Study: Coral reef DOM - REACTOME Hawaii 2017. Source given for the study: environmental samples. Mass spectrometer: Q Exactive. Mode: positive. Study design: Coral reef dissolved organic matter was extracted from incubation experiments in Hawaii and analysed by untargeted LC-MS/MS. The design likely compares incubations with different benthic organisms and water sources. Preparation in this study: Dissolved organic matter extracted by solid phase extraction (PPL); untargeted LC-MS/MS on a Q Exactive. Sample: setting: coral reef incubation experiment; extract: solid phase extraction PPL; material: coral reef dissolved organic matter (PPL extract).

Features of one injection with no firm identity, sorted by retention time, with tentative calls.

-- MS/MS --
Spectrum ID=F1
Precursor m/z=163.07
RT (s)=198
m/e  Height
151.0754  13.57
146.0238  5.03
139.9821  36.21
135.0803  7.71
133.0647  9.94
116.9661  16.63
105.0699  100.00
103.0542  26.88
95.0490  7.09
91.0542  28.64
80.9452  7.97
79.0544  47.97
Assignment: By mass alone: 95.0490 C6H7O+.

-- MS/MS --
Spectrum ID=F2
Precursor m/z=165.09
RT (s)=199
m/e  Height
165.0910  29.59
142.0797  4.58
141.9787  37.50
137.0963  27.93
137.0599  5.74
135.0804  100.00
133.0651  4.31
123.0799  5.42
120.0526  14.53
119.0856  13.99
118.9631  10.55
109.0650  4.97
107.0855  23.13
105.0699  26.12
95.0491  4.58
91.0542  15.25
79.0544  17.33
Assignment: By mass alone: 137.0963 C9H13O+, 137.0599 C8H9O2+, 135.0804 C9H11O+, 123.0799 C8H11O+, 119.0856 C9H11+, 107.0855 C8H11+, 105.0699 C8H9+, 91.0542 C7H7+, 79.0544 C6H7+. Commonly read as 91.0542 (benzyl or tropylium), though other structures fit.

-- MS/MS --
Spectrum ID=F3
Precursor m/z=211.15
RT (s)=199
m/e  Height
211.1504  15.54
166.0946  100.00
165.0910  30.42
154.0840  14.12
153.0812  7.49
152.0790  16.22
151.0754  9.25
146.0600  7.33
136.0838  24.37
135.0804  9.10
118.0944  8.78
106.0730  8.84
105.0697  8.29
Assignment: No annotation.

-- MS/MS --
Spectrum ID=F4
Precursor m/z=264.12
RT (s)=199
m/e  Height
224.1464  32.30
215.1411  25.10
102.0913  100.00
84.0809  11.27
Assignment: By mass alone: 102.0913 C5H12NO+, 84.0809 C5H10N+.

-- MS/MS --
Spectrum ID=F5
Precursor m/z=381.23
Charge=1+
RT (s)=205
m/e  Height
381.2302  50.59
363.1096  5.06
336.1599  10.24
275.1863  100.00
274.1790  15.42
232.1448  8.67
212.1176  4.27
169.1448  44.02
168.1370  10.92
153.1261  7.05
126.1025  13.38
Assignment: By mass alone: 169.1448 C8H17N4+, 126.1025 C6H12N3+.

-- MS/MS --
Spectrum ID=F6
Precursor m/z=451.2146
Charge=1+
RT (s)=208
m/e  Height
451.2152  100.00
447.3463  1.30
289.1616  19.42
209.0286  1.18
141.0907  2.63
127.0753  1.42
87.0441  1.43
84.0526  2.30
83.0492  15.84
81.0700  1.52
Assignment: By mass alone: 141.0907 C8H13O2+, 127.0753 C7H11O2+, 87.0441 C4H7O2+, 83.0492 C5H7O+, 81.0700 C6H9+.

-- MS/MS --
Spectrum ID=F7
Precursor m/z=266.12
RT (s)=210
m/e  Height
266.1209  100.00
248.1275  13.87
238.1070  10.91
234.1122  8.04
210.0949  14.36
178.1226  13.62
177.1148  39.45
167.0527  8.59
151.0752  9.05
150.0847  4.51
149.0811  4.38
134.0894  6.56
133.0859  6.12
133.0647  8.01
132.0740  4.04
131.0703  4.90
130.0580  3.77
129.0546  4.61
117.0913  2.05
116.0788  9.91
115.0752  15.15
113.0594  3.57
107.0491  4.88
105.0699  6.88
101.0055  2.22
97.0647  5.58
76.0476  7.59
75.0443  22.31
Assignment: By mass alone: 115.0752 C6H11O2+, 113.0594 C6H9O2+, 107.0491 C7H7O+, 105.0699 C8H9+, 97.0647 C6H9O+, 75.0443 C3H7O2+.

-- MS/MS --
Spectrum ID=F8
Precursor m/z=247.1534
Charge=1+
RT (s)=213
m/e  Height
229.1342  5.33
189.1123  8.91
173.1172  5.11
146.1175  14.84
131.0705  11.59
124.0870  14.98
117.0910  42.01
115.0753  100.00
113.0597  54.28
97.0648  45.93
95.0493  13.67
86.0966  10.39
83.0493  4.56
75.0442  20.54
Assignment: By mass alone: 173.1172 C9H17O3+, 131.0705 C6H11O3+, 124.0870 C6H10N3+, 117.0910 C6H13O2+, 115.0753 C6H11O2+, 113.0597 C6H9O2+, 97.0648 C6H9O+, 86.0966 C5H12N+, 75.0442 C3H7O2+.
